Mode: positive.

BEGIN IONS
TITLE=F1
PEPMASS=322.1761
129.102 999 C6H13N2O+
72.081 834 C4H10N+
120.081 718 C8H10N+
166.086 391 C9H12NO2+
157.097 332 C7H13N2O2+
86.097 60 C5H12N+
70.065 55 C4H8N+
84.081 33
55.055 31
205.098 31
END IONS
Tentatively Val-Gly-Phe, CC(C)C(N)C(=O)NCC(=O)NC(Cc1ccccc1)C(=O)O or a related isomer (C16H23N3O4, [M+H]+). Class: Polypeptides. Observed at 3.8 min.
Candidates for C16H23N3O4 [M+H]+, with the chance of each: Val-Gly-Phe, CC(C)C(N)C(=O)NCC(=O)NC(Cc1ccccc1)C(=O)O: 68% | something else: 32%

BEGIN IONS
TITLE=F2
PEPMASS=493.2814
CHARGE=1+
493.281 999 precursor
265.086 310 C17H13O3+
155.118 243 C8H15N2O+
119.049 240 C8H7O+
120.057 214 C8H8O+•
70.065 210 C4H8N+
251.070 144 C16H11O3+
84.081 140 C5H10N+
98.097 126 C6H12N+
86.096 96 C5H12N+
END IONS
Ion C28H37N4O4+, likely [M+H]+ of C28H36N4O4; structure open. Observed at 3.9 min.
Candidates for C28H36N4O4 [M+H]+, with the chance of each: O=C1C2c3cc(ccc3OC2c2ccc(O)cc2)C2CC(O)=NCCCN1CCCCNCCCN2: 24% | O=C1CC2NCCCNCCCCN(CCCN1)C(=O)C=Cc1ccc(O)c(c1)Oc1ccc2cc1: 20% | O=C1CC2NCCCNCCCCN(CCCN1)C(=O)C1c3c(cccc32)OC1c1ccc(O)cc1: 6% | O=C1CC2NCCCCNCCCN(CCCN1)C(=O)C1c3cc2ccc3OC1c1ccc(O)cc1: 3% | something else: 47%

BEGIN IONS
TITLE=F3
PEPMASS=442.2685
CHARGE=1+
70.065 999 C4H8N+
229.154 666 C11H21N2O3+
72.081 554 C4H10N+
442.268 507 precursor
206.117 422 C12H16NO2+
107.049 299 C7H7O+
186.124 124 C8H16N3O2+
86.096 116 C5H12N+
205.134 78 C12H17N2O+
147.044 78 C9H7O2+
END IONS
Ion C25H36N3O4+, likely [M+H]+ of C25H35N3O4; structure open. Class: Phenols. A better scan would help confirm this. Observed at 3.9 min.
Candidates for C25H35N3O4 [M+H]+, with the chance of each: NCCCCN(CCCNC(=O)CCc1ccc(O)cc1)C(=O)CCc1ccc(O)cc1 (in silico): 13% | O=C(CCc1ccc(O)cc1)NCCCCNCCCNC(=O)CCc1ccc(O)cc1 (in silico): 3% | something else: 84%

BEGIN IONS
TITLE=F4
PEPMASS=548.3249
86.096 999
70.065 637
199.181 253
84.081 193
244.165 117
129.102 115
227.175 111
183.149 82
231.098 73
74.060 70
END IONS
Tentative composition C27H50NO8S+. This spectrum alone may not be enough to confirm it. Observed at 3.9 min.

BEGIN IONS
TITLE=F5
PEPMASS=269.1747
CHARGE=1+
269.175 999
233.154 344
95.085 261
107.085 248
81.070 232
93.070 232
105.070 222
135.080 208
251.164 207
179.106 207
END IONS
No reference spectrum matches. No confident formula. Precursor loses H2O to 251.164, 2 H2O to 233.154. Low-mass fragments fit 135.080 C9H11O+, 107.085 C8H11+, 105.070 C8H9+, 95.085 C7H11+, 93.070 C7H9+, 81.070 C6H9+. Observed at 3.9 min.

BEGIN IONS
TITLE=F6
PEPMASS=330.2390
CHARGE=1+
72.081 999 C4H10N+
171.149 349 C9H19N2O+
199.144 312 C10H19N2O2+
86.096 111 C5H12N+
185.165 63 C10H21N2O+
55.055 59 C4H7+
70.065 54 C4H8N+
231.171 50 C11H23N2O3+ (loss of C5H9NO)
213.159 47 C11H21N2O2+
132.102 25
END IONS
Ion C16H32N3O4+, likely [M+H]+ of C16H31N3O4; structure open. Observed at 3.9 min.
Candidates for C16H31N3O4 [M+H]+, with the chance of each: Val-Val-Leu, CC(C)CC(NC(=O)C(NC(=O)C(N)C(C)C)C(C)C)C(=O)O: 29% | Val-Val-Ile, CCC(C)C(NC(=O)C(NC(=O)C(N)C(C)C)C(C)C)C(=O)O: 18% | something else: 53%

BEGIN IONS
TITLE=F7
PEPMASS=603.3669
603.364 999 precursor
86.096 879 C5H12N+
70.065 799 C4H8N+
104.053 326 C4H10NS+
157.133 249 C8H17N2O+
56.050 178 C3H6N+
72.081 177 C4H10N+
84.081 157 C5H10N+
490.281 120 C20H40N7O5S+
110.071 112 C5H8N3+
END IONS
Ion C26H51N8O6S+, likely [M+H]+ of C26H50N8O6S; structure open. Observed at 3.9 min.

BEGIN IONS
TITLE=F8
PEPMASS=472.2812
472.280 999 precursor
72.081 937 C4H10N+
137.060 681 C8H9O2+
70.065 629 C4H8N+
236.128 545 C13H18NO3+
206.117 430 C12H16NO2+
107.049 308 C7H7O+
86.096 238 C5H12N+
84.081 231 C5H10N+
235.144 110 C13H19N2O2+
END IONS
Ion C26H38N3O5+, likely [M+H]+ of C26H37N3O5; structure open. Class: Phenols. Observed at 3.9 min.
Candidates for C26H37N3O5 [M+H]+, with the chance of each: COc1cc(CCC(=O)NCCCN(CCCCN)C(=O)CCc2ccc(O)cc2)ccc1O (in silico): 12% | COc1cc(CCC(=O)N(CCCCN)CCCNC(=O)CCc2ccc(O)cc2)ccc1O (in silico): 5% | something else: 83%

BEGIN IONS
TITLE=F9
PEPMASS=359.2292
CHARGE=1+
86.096 999 C5H12N+
200.139 757 C9H18N3O2+
228.134 345 C10H18N3O3+
155.118 186 C8H15N2O+
141.102 156 C7H13N2O+
183.113 123 C9H15N2O2+
182.081 100 C9H12NO3+
87.055 97 C3H7N2O+
69.070 94 C5H9+
132.102 66 C6H14NO2+
END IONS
Tentatively Asn-Leu-Ile, CCC(C)C(NC(=O)C(CC(C)C)NC(=O)C(N)CC(N)=O)C(=O)O or a related isomer (C16H30N4O5, [M+H]+). Class: Polypeptides. Observed at 3.9 min.

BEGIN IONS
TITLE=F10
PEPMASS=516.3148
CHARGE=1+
86.096 999 C5H12N+
516.314 850 precursor
70.065 344 C4H8N+
417.245 180 C17H33N6O6+ (loss of C5H9NO)
69.070 73 C5H9+
60.045 71 C2H6NO+
112.087 71 C5H10N3+
175.119 71 C6H15N4O2+
115.087 68 C5H11N2O+
257.161 64 C11H21N4O3+
END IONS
Ion C22H42N7O7+, likely [M+H]+ of C22H41N7O7; structure open. Observed at 3.9 min.

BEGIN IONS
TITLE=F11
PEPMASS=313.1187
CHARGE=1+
313.118 999 precursor
126.055 934 C6H8NO2+
146.060 465 C9H8NO+
138.055 337 C7H8NO2+
188.071 275 C11H10NO2+
184.060 229 C8H10NO4+
130.065 190 C9H8N+
170.060 142 C11H8NO+
118.065 125 C8H8N+
136.039 115 C7H6NO2+
END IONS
[M+H]+ of C17H16N2O4; best candidate, uncertain: Calipyridone C, Cc1cc(O)cc(=O)n1C(Cc1c[nH]c2ccccc12)C(=O)O. Observed at 4.0 min.
Candidates for C17H16N2O4 [M+H]+, with the chance of each: Calipyridone C, Cc1cc(O)cc(=O)n1C(Cc1c[nH]c2ccccc12)C(=O)O: 53% | something else: 47%

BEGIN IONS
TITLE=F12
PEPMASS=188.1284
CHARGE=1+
170.118 999 C9H16NO2+ (loss of H2O)
125.096 450 C8H13O+ (loss of CH5NO2)
107.085 409 C8H11+ (loss of CH7NO3)
97.101 381 C7H13+ (loss of C2H5NO3)
83.085 349 C6H11+
55.054 248 C4H7+
135.081 215 C9H11O+ (loss of 2 H2O + NH3)
142.122 211 C8H16NO+ (loss of CH2O2)
153.091 192 C9H13O2+ (loss of H2O + NH3)
79.054 169 C6H7+
END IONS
[M+H]+ of C9H17NO3; best candidate, uncertain: 9-amino-9-oxononanoic acid, NC(=O)CCCCCCCC(=O)O. Class: Fatty Acyls. Observed at 4.0 min.
Candidates for C9H17NO3 [M+H]+, with the chance of each: 9-amino-9-oxononanoic acid, NC(=O)CCCCCCCC(=O)O: 52% | 8-amino-7-oxononanoic acid, CC(N)C(=O)CCCCCC(=O)O: 7% | 8-amino-2-methyl-8-oxooctanoic acid, CC(CCCCCC(N)=O)C(=O)O: 5% | something else: 36%

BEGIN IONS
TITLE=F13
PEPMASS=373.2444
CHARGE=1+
86.096 999 C5H12N+
132.102 429 C6H14NO2+
83.060 408 C4H7N2+
84.044 398 C4H6NO+
196.145 327 C10H18N3O+
355.234 262 C17H31N4O4+ (loss of H2O)
197.128 239 C10H17N2O2+
242.149 160 C11H20N3O3+
214.155 133 C10H20N3O2+
224.139 94 C11H18N3O2+
END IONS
Tentatively Gln-Leu-Ile, CCC(C)C(NC(=O)C(CC(C)C)NC(=O)C(N)CCC(N)=O)C(=O)O or a related isomer (C17H32N4O5, [M+H]+). Observed at 4.0 min.
Candidates for C17H32N4O5 [M+H]+, with the chance of each: Gln-Ile-Leu, CCC(C)C(NC(=O)C(N)CCC(N)=O)C(=O)NC(CC(C)C)C(=O)O: 8% | Gln-Leu-Ile, CCC(C)C(NC(=O)C(CC(C)C)NC(=O)C(N)CCC(N)=O)C(=O)O: 5% | Gln-Leu-Leu, CC(C)CC(NC(=O)C(CC(C)C)NC(=O)C(N)CCC(N)=O)C(=O)O: 5% | something else: 82%

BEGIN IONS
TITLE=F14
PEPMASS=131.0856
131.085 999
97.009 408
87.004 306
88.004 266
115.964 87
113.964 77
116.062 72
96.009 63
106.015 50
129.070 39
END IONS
Tentative composition C10H11+. This ion alone may not settle the call. Observed at 4.0 min.

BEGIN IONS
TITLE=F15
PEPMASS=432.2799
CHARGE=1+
89.060 999 C4H9O2+ (piece *CCOCCO)
133.086 519 C6H13O3+ (piece *CCOCCOCCO)
415.253 346 C18H39O10+ (loss of NH3)
177.112 202 C8H17O4+ (piece *CCOCCOCCOCCO)
87.044 54 C4H7O2+
221.138 52 C10H21O5+ (piece *CCOCCOCCOCCOCCO)
86.096 41
107.070 31
70.065 31
72.081 26
END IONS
[M+NH4]+ of C18H38O10, probably Nonaethylene glycol, OCCOCCOCCOCCOCCOCCOCCOCCOCCO. Class: Organooxygen compounds. Observed at 4.0 min.
Candidates for C18H38O10 [M+NH4]+, with the chance of each: Nonaethylene glycol, OCCOCCOCCOCCOCCOCCOCCOCCOCCO: 88% | something else: 12%

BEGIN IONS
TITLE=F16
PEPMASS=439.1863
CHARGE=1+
439.186 999 precursor
201.054 786 C12H9O3+
256.060 555 C14H10NO4+
323.091 389 C19H15O5+
72.081 372 C4H10N+
86.096 311 C5H12N+
422.160 241 C24H24NO6+ (loss of NH3)
70.065 171 C4H8N+
147.044 167 C9H7O2+
291.066 109 C18H11O4+
END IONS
Ion C24H27N2O6+, likely [M+H]+ of C24H26N2O6; structure open. Observed at 4.0 min.

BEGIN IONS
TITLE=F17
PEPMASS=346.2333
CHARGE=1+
187.144 999 C9H19N2O2+
86.096 780 C5H12N+
215.139 604 C10H19N2O3+
74.060 518 C3H8NO+
101.071 274 C4H9N2O+
56.050 138 C3H6N+
233.150 119 C10H21N2O4+
142.123 109 C8H16NO+
84.044 99 C4H6NO+
58.065 83 C3H8N+
END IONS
Tentatively Thr-Leu-Ile, CCC(C)C(NC(=O)C(CC(C)C)NC(=O)C(N)C(C)O)C(=O)O or a related isomer (C16H31N3O5, [M+H]+). Class: Polypeptides. Observed at 4.0 min.
Candidates for C16H31N3O5 [M+H]+, with the chance of each: Thr-Ile-Ile, CCC(C)C(NC(=O)C(NC(=O)C(N)C(C)O)C(C)CC)C(=O)O: 13% | Thr-Ile-Leu, CCC(C)C(NC(=O)C(N)C(C)O)C(=O)NC(CC(C)C)C(=O)O: 7% | Thr-Leu-Ile, CCC(C)C(NC(=O)C(CC(C)C)NC(=O)C(N)C(C)O)C(=O)O: 5% | something else: 75%

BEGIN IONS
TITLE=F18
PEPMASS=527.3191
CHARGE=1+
86.096 999 C5H12N+
70.065 919 C4H8N+
187.108 592 C8H15N2O3+
200.139 518 C9H18N3O2+
228.134 369 C10H18N3O3+
341.218 231 C16H29N4O4+
155.118 209 C8H15N2O+
141.103 144 C7H13N2O+
183.113 129 C9H15N2O2+
72.081 125 C4H10N+
END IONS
Ion C24H43N6O7+, likely [M+H]+ of C24H42N6O7; structure open. Observed at 4.0 min.

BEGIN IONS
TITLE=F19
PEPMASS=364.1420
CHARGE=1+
72.081 999 C4H10N+
122.027 747 C3H8NO2S+
364.141 503 precursor
229.089 467 C11H17O3S+
171.149 402
328.122 292 C15H22NO5S+ (loss of 2 H2O)
225.112 265 C12H17O4+
76.021 255 C2H6NS+
199.144 241
55.054 206 C4H7+
END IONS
Tentative composition C15H26NO7S+. Observed at 4.0 min.
Candidates for C15H25NO7S [M+H]+, with the chance of each: NC(CSC(CC(=O)CCCCCCCC(=O)O)C(=O)O)C(=O)O (in silico): 12% | something else: 88%

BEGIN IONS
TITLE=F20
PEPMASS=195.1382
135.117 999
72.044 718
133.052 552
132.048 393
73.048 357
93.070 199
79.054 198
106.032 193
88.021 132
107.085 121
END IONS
Ion C12H19O2+, likely [M+H]+ of C12H18O2; structure open. Much of the strong signal is not assigned to this ion. Observed at 4.1 min.

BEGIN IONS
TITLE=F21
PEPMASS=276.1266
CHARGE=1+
276.126 999 precursor
212.110 202 C11H18NOS+ (loss of CH2O2 + H2O)
132.012 172 C4H6NO2S+
109.101 171 C8H13+
86.006 171 C3H4NS+
97.011 165 C5H5S+
154.122 165 C9H16NO+
67.054 155 C5H7+
93.070 155 C7H9+
56.050 138 C3H6N+
END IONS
[M+H]+ of C12H21NO4S; best candidate, uncertain: 2-(7-carboxyheptyl)-1,3-thiazolidine-4-carboxylic acid, O=C(O)CCCCCCCC1NC(C(=O)O)CS1. Class: Carboxylic acids and derivatives. Observed at 4.1 min.
Candidates for C12H21NO4S [M+H]+, with the chance of each: 2-(7-carboxyheptyl)-1,3-thiazolidine-4-carboxylic acid, O=C(O)CCCCCCCC1NC(C(=O)O)CS1: 66% | something else: 34%

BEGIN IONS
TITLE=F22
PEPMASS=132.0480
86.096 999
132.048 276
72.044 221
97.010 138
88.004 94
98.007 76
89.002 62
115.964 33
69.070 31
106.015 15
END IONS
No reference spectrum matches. No confident formula. Low-mass fragments fit 72.044 C3H6NO+. Observed at 4.1 min.

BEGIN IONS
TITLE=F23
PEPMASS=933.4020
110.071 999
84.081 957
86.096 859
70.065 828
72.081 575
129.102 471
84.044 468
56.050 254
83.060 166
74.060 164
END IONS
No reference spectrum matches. No confident formula. Low-mass fragments fit 129.102 C6H13N2O+, 110.071 C5H8N3+, 86.096 C5H12N+, 84.081 C5H10N+, 84.044 C4H6NO+, 83.060 C4H7N2+, 74.060 C3H8NO+, 72.081 C4H10N+, 70.065 C4H8N+, 56.050 C3H6N+. Often a marker: 110.071 (histidine immonium), 86.096 (leucine or isoleucine immonium), 84.081 (lysine or pipecolate immonium); isomers are possible. Observed at 4.1 min.

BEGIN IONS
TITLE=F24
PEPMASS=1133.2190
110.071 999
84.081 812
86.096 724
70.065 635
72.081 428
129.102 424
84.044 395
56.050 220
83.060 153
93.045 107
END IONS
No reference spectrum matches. No confident formula. Low-mass fragments fit 129.102 C6H13N2O+, 110.071 C5H8N3+, 93.045 C5H5N2+, 86.096 C5H12N+, 84.081 C5H10N+, 84.044 C4H6NO+, 83.060 C4H7N2+, 72.081 C4H10N+, 70.065 C4H8N+, 56.050 C3H6N+. Often a marker: 110.071 (histidine immonium), 86.096 (leucine or isoleucine immonium), 84.081 (lysine or pipecolate immonium); isomers are possible. Observed at 4.2 min.

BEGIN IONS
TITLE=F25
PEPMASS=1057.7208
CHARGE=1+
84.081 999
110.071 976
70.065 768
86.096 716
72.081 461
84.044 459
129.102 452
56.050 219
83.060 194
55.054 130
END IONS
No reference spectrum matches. No confident formula. Low-mass fragments fit 129.102 C6H13N2O+, 110.071 C5H8N3+, 86.096 C5H12N+, 84.081 C5H10N+, 84.044 C4H6NO+, 83.060 C4H7N2+, 72.081 C4H10N+, 70.065 C4H8N+, 56.050 C3H6N+, 55.054 C4H7+. Often a marker: 110.071 (histidine immonium), 86.096 (leucine or isoleucine immonium), 84.081 (lysine or pipecolate immonium); isomers are possible. Observed at 4.2 min.

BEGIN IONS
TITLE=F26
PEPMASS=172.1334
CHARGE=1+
109.101 999 C8H13+ (loss of CH5NO2)
67.054 871 C5H7+
148.977 177
81.070 114 C6H9+ (loss of C3H9NO2)
95.086 101 C7H11+ (loss of C2H7NO2)
55.054 92 C4H7+
83.085 85 C6H11+ (loss of C3H7NO2)
155.107 75 C9H15O2+ (loss of NH3)
119.086 64 C9H11+ (loss of 2 H2O + NH3)
59.049 63 C3H7O+
END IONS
Ion C9H18NO2+, likely [M+NH4]+ of C9H14O2; structure open. Observed at 4.2 min.

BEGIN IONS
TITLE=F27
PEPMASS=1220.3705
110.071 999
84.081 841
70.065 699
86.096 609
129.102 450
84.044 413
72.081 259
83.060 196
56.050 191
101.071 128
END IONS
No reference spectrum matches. No confident formula. Low-mass fragments fit 129.102 C6H13N2O+, 110.071 C5H8N3+, 101.071 C4H9N2O+, 86.096 C5H12N+, 84.081 C5H10N+, 84.044 C4H6NO+, 83.060 C4H7N2+, 72.081 C4H10N+, 70.065 C4H8N+, 56.050 C3H6N+. Often a marker: 110.071 (histidine immonium), 86.096 (leucine or isoleucine immonium), 84.081 (lysine or pipecolate immonium); isomers are possible. Observed at 4.2 min.

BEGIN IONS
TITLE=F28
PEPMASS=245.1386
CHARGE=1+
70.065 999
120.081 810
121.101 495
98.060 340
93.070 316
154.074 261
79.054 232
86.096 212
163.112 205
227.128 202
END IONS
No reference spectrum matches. No confident formula. Precursor loses H2O to 227.128. Low-mass fragments fit 121.101 C9H13+, 120.081 C8H10N+, 98.060 C5H8NO+, 93.070 C7H9+, 86.096 C5H12N+, 79.054 C6H7+, 70.065 C4H8N+. Often a marker: 120.081 (phenylalanine immonium), 86.096 (leucine or isoleucine immonium), 70.065 (proline immonium); isomers are possible. Observed at 4.2 min.

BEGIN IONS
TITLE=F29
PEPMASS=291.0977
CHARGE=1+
245.092 999 C13H13N2O3+ (loss of CH2O2)
130.065 941 C9H8N+
159.092 885 C10H11N2+
227.082 389 C13H11N2O2+ (loss of CH2O2 + H2O)
188.071 343 C11H10NO2+
132.081 342 C9H10N+
185.071 323 C11H9N2O+
170.060 271 C11H8NO+
273.086 157 C14H13N2O4+ (loss of H2O)
146.060 138 C9H8NO+
END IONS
[M+H]+ of C14H14N2O5; best candidate, uncertain: Malonyltryptophan, O=C(O)CC(=O)NC(Cc1c[nH]c2ccccc12)C(=O)O. Class: Carboxylic acids and derivatives. Observed at 4.2 min.
Candidates for C14H14N2O5 [M+H]+, with the chance of each: Malonyltryptophan, O=C(O)CC(=O)NC(Cc1c[nH]c2ccccc12)C(=O)O: 68% | something else: 32%

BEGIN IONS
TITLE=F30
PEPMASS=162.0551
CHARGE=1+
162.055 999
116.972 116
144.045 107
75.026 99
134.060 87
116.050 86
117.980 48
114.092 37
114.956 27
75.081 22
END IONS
Ion C9H8NO2+, likely [M+H]+ of C9H7NO2; structure open. Observed at 4.2 min.

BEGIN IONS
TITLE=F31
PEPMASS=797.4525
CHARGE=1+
70.065 999 C4H8N+
72.081 686 C4H10N+
471.256 553
212.103 477 C9H14N3O3+
86.096 418 C5H12N+
167.081 166 C8H11N2O2+
147.076 144 C5H11N2O3+
651.382 112 C30H51N8O8+
130.050 110 C5H8NO3+
325.187 104 C15H25N4O4+
END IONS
Ion C35H61N10O11+, likely [M+H]+ of C35H60N10O11; structure open. Class: Polypeptides. Observed at 4.2 min.

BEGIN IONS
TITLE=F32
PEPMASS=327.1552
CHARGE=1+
250.107 999 C13H16NO4+ (loss of C2H7NO2)
292.118 796 C15H18NO5+ (loss of H2O + NH3)
267.134 549 C13H19N2O4+ (loss of C2H4O2)
222.112 536 C12H16NO3+
274.107 447 C15H16NO4+ (loss of 2 H2O + NH3)
166.050 334 C8H8NO3+
224.128 303 C12H18NO3+
178.123 278 C11H16NO+
264.123 217 C14H18NO4+ (loss of CH5NO2)
249.123 201 C13H17N2O3+ (loss of C2H6O3)
END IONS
Ion C15H23N2O6+, likely [M+H]+ of C15H22N2O6; structure open. Observed at 4.2 min.

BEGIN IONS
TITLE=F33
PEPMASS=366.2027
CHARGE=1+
173.128 999 C8H17N2O2+
86.096 831 C5H12N+
120.081 505 C8H10N+
201.124 386 C9H17N2O3+
60.045 214 C2H6NO+
87.055 186 C3H7N2O+
166.086 143 C9H12NO2+
128.107 108 C7H14NO+
207.113 49 C11H15N2O2+
219.133 32
END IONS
Tentatively Ser-Leu-Phe, CC(C)CC(NC(=O)C(N)CO)C(=O)NC(Cc1ccccc1)C(=O)O or a related isomer (C18H27N3O5, [M+H]+). Class: Polypeptides. Observed at 4.2 min.
Candidates for C18H27N3O5 [M+H]+, with the chance of each: Ser-Leu-Phe, CC(C)CC(NC(=O)C(N)CO)C(=O)NC(Cc1ccccc1)C(=O)O: 26% | Ser-Ile-Phe, CCC(C)C(NC(=O)C(N)CO)C(=O)NC(Cc1ccccc1)C(=O)O: 7% | something else: 67%

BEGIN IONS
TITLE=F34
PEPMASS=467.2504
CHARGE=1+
467.250 999 precursor
84.081 653 C5H10N+
425.240 580 C20H33N4O6+ (loss of C2H2O)
320.197 295 C17H26N3O3+
362.206 189
137.107 182 C8H13N2+
407.227 168
86.096 163 C5H12N+
70.065 140 C4H8N+
120.081 133 C8H10N+
END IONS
Tentative composition C22H35N4O7+. A better scan would help confirm this. Observed at 4.2 min.

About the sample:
Source: Mus musculus
Instrument: Q Exactive
Preparation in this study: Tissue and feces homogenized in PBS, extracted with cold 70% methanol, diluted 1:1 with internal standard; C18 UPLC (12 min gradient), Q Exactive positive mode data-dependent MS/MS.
Material: cecum
Extract: 70% methanol
Data set: BAAT knockout mouse metabolome
Keywords: Mouse, bile acid, BAAT
MassIVE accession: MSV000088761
